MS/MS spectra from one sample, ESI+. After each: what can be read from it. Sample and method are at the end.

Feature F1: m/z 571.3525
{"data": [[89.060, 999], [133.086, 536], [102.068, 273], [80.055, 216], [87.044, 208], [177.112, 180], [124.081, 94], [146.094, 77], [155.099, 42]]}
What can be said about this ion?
Fragments with one fitting formula: 133.086 C6H13O3+, 89.060 C4H9O2+, 87.044 C4H7O2+. Possible markers: 133.086 (polyethylene glycol unit), 89.060 (polyethylene glycol unit). Eluted at 411 s.

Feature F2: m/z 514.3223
{"data": [[215.128, 999, "C11H19O4+"], [89.060, 272, "C4H9O2+"], [133.086, 127, "C6H13O3+"], [479.287, 108, "C23H43O10+ loss of H2O + NH3"], [303.180, 104], [259.154, 102, "C13H23O5+"], [97.101, 55, "C7H13+"], [347.207, 54], [177.112, 51, "C8H17O4+"]]}
Which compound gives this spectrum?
C23H48NO11+; most likely C23H44O11 as [M+NH4]+. No structure assigned. Eluted at 397 s.
Candidates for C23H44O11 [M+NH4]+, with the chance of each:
O=C(O)CCCCCCCC(=O)OCCOCCOCCOCCOCCOCCOCCO (in silico) (0.15)
O=C(CCCCCCCC(=O)OCCOCCOCCOCCO)OCCOCCOCCO (in silico) (0.07)
none of these (0.78)

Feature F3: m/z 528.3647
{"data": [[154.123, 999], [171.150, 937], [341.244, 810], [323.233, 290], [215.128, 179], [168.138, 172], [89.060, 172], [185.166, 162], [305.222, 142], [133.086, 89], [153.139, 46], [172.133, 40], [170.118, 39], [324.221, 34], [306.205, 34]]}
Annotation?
Fragments with one fitting formula: 171.150 C9H19N2O+, 154.123 C9H16NO+, 133.086 C6H13O3+, 89.060 C4H9O2+. Possible markers: 89.060 (polyethylene glycol unit). Formula candidates: C27H50N3O7+ (96% of fragment height). Eluted at 405 s.

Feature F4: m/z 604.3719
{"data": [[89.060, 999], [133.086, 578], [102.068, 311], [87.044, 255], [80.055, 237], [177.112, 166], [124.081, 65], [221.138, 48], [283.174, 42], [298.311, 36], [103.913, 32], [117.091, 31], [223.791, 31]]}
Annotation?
Fragments with one fitting formula: 133.086 C6H13O3+, 89.060 C4H9O2+, 87.044 C4H7O2+. Possible markers: 133.086 (polyethylene glycol unit), 89.060 (polyethylene glycol unit). Formula candidates: C30H54NO11+ (75% of fragment height). Eluted at 416 s.

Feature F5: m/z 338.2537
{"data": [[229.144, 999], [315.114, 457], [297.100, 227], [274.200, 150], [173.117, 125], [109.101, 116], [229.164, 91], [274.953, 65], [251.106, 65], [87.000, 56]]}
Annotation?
Fragments with one fitting formula: 109.101 C8H13+. Eluted at 401 s.

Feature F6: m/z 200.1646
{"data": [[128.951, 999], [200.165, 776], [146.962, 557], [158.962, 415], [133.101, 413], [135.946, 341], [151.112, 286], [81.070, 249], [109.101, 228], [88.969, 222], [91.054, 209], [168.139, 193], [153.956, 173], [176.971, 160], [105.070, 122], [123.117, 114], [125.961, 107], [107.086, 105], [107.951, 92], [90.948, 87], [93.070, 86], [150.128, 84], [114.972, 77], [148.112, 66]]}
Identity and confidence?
Ion formula probably C11H22NO2+. Much of the strong signal is not assigned to this ion. Eluted at 407 s.

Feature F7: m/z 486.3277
{"data": [[89.060, 999, "C4H9O2+"], [133.086, 603, "C6H13O3+"], [199.133, 381, "C11H19O3+"], [177.112, 373, "C8H17O4+"], [173.117, 209, "C9H17O3+"], [109.101, 152, "C8H13+"], [87.044, 122, "C4H7O2+"], [172.134, 119, "C9H18NO2+"], [155.107, 110, "C9H15O2+"], [437.275, 99, "C21H41O9+ loss of CH7NO"], [137.096, 82, "C9H13O+"], [283.175, 82, "C12H27O7+"], [187.133, 75, "C10H19O3+"], [243.159, 48, "C13H23O4+"], [131.070, 31]]}
Annotation?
Ion formula probably C22H48NO10+. Eluted at 403 s.

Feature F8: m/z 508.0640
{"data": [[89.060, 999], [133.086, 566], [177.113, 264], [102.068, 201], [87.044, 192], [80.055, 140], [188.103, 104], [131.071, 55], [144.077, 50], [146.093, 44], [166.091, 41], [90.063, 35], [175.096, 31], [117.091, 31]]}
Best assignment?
Fragments with one fitting formula: 144.077 C5H10N3O2+, 133.086 C6H13O3+, 131.071 C6H11O3+, 89.060 C4H9O2+, 87.044 C4H7O2+. Possible markers: 133.086 (polyethylene glycol unit), 89.060 (polyethylene glycol unit). Eluted at 399 s.

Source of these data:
Mass spectrometer: Q-Exactive
Run type: blank
Method: Q-Exactive LC-MS/MS
Study: DOM Scripps Pier - 02162016
Tags: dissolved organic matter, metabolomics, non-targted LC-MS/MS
